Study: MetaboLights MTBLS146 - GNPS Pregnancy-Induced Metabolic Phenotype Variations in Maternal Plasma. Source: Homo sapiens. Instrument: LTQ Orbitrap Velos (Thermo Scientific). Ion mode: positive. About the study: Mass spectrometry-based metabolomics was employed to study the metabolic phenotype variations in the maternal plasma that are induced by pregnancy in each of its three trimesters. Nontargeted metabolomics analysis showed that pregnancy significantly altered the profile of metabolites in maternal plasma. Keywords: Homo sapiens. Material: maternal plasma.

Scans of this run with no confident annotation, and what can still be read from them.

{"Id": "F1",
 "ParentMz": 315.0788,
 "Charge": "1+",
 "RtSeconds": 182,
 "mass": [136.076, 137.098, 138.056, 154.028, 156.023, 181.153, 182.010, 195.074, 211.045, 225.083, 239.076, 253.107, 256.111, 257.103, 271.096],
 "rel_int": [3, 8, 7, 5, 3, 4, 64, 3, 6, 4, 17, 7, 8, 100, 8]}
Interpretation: Ion formula probably C10H16N2NaO8+. This scan alone may not settle the call. Some main peaks are unassigned, so the spectrum may be mixed.

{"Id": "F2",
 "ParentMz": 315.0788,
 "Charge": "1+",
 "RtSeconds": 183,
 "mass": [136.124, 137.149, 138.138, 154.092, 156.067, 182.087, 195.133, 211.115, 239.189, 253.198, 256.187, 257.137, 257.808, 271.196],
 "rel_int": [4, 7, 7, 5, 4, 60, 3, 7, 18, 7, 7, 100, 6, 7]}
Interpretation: Ion formula probably C10H16N2NaO8+. This scan alone may not settle the call. Some main peaks are unassigned, so the spectrum may be mixed.

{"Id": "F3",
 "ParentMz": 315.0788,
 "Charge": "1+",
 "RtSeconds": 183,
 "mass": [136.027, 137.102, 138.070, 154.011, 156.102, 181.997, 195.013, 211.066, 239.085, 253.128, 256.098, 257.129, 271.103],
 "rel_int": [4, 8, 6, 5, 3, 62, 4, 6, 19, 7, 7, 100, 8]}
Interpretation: Ion formula probably C10H16N2NaO8+. This scan alone may not settle the call. Some main peaks are unassigned, so the spectrum may be mixed.
